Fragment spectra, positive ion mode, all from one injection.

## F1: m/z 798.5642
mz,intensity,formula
184.0731,249,C5H15NO4P+
780.5557,999,C44H79NO8P+ (H2O lost)
798.5665,761,precursor
Interpretation: C44H81NO9P+; most likely C44H80NO9P as [M+H]+. No structure assigned. Class: Glycerophospholipids. Estimated probability 0.89. Elutes at 280 s.

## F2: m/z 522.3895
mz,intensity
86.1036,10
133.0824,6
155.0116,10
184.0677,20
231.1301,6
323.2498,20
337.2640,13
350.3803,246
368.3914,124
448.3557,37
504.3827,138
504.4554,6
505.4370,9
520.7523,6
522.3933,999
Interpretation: Ion formula probably C27H57NO6P+. A better scan would help confirm this. Elutes at 280 s.

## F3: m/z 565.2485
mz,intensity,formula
205.0406,18,
215.1421,28,C15H19O+
223.0519,145,C11H12O3P+
241.0612,22,
271.2060,42,C19H27O+
279.1147,94,
297.1250,17,
335.1787,62,C26H23+
397.0622,40,
453.1225,192,C21H27O7P2+
509.1865,665,C25H35O7P2+ (C4H8 lost)
565.2487,999,precursor
Interpretation: Ion formula probably C29H43O7P2+. Estimated probability 0.58. Elutes at 280 s.

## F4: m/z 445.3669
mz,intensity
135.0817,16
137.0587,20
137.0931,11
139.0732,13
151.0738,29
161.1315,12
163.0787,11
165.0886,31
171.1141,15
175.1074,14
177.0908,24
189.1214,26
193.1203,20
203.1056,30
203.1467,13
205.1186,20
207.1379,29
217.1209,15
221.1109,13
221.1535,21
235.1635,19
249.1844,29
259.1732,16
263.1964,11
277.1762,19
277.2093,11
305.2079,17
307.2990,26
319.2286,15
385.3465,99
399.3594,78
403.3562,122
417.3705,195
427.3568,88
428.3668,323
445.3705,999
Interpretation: Mass differences fit H2O to 427.3568, CO to 417.3705, C2H2O to 403.3562, C2H4O2 to 385.3465. Elutes at 295 s.

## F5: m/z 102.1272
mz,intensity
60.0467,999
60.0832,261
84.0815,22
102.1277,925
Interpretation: Ion formula probably C6H16N+. Elutes at 300 s.

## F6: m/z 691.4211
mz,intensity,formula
301.1408,228,C16H22NaO4+
413.2638,999,C24H38NaO4+
552.3813,26,
683.5597,20,
691.4231,385,precursor
Interpretation: Ion formula probably C40H60NaO8+. A better scan would help confirm this. Estimated probability 0.63. Elutes at 302 s.

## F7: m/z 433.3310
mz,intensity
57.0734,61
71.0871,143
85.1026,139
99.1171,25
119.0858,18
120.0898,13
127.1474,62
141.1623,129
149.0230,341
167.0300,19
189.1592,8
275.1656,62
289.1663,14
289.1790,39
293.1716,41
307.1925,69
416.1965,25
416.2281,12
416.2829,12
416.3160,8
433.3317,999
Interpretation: The ion is C27H45O4+. A better scan would help confirm this. Elutes at 303 s.

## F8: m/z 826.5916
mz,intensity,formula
184.0722,187,C5H15NO4P+
549.4958,23,
767.4977,22,
808.5867,986,C46H83NO8P+ (H2O lost)
826.5945,999,precursor
Interpretation: A weak lead: PC 38:4;O, C46H84NO9P, [M+H]+. A better scan would help confirm this. Estimated probability 0.60. Elutes at 305 s.

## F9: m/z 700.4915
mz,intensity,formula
146.9808,20,C2H5NaO4P+
184.0718,41,C9H12O4+•
495.4417,44,C31H59O4+
517.4229,70,
640.4617,5,
641.4221,115,
659.2632,6,
659.3038,10,
665.4905,6,
665.5154,7,
678.4994,14,
683.4729,6,
683.5212,8,
683.5621,10,
698.2694,6,
700.4872,999,precursor
Interpretation: Ion formula probably C36H72NNaO8P+. Class: Glycerophospholipids. A better scan would help confirm this. Estimated probability 0.74. Elutes at 309 s.

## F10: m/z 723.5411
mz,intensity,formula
500.4840,8,
540.4752,232,
664.4683,385,C36H68NNaO6P+ (C3H9N lost)
721.2339,8,
723.5407,999,precursor
Interpretation: A weak lead: SM 34:2;O2, C39H77N2O6P, [M+Na]+. Estimated probability 0.55. Elutes at 312 s.

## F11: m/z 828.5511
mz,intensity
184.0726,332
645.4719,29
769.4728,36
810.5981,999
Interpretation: Ion formula probably C48H79NO8P+. Elutes at 319 s.

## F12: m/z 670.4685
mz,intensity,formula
119.0853,202,C9H11+
385.2971,28,
519.3669,46,C31H51O6+
533.3549,26,
653.4418,999,C40H61O7+ (NH3 lost)
670.4685,453,precursor
Interpretation: C40H64NO7+; most likely C40H60O7 as [M+NH4]+. No structure assigned. Estimated probability 0.79. Elutes at 321 s.
Chance of each structure for C40H60O7 [M+NH4]+: 30% CCCCCCCCCCCCCCCCCC(=O)OCC(O)C1OC(c2ccc(C)cc2)OC2COC(c3ccc(C)cc3)OC21; 3% CCCCCCCCCCCCCCCCCC(=O)OCC(O)C1OC(c2ccc(C)c(C)c2)OC2COC(c3ccccc3)OC21 (in silico); 3% CCCCCCCCCCCCCCCC(=O)OCC(O)C1OC(c2ccc(CC)cc2)OC2COC(c3ccc(CC)cc3)OC21 (in silico); 64% none of these

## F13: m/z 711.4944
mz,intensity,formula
59.0625,75,
528.4757,595,C35H62NO2+
652.4690,999,C41H64O6+•
Interpretation: Ion formula probably C42H67N2O7+. Another ion of the same compound would help confirm this. Estimated probability 0.81. Elutes at 321 s.

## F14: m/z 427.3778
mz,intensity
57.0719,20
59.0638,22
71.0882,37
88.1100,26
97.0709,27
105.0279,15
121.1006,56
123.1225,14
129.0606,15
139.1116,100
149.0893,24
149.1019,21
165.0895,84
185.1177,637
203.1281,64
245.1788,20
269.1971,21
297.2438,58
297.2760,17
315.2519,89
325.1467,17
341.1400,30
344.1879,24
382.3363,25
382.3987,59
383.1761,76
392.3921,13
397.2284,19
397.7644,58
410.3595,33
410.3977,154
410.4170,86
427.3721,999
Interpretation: By mass alone: 139.1116 C9H15O+, 121.1006 C9H13+. Ranked ion formulas (unconfirmed): C26H51O4+ 0.41. Elutes at 331 s.

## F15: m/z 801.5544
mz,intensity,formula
203.1426,93,C14H19O+
219.1733,999,C15H23O+
220.1435,25,
566.3600,20,
672.4014,24,
728.4653,96,C44H62N3O6+ (C4H11N lost)
784.5264,409,C48H70N3O6+ (NH3 lost)
798.9926,22,
801.5525,587,precursor
Interpretation: Tentatively Irganox 3114, CC(C)(C)c1cc(Cn2c(=O)n(Cc3cc(C(C)(C)C)c(O)c(C(C)(C)C)c3)c(=O)n(Cc3cc(C(C)(C)C)c(O)c(C(C)(C)C)c3)c2=O)cc(C(C)(C)C)c1O (C48H69N3O6, [M+NH4]+). Class: Benzene and substituted derivatives. Estimated probability 0.66. Elutes at 338 s.
Chance of each structure for C48H69N3O6 [M+NH4]+: 66% Irganox 3114, CC(C)(C)c1cc(Cn2c(=O)n(Cc3cc(C(C)(C)C)c(O)c(C(C)(C)C)c3)c(=O)n(Cc3cc(C(C)(C)C)c(O)c(C(C)(C)C)c3)c2=O)cc(C(C)(C)C)c1O; 34% none of these

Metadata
Run type: pooled QC
Method: QTOF positive mode
Project: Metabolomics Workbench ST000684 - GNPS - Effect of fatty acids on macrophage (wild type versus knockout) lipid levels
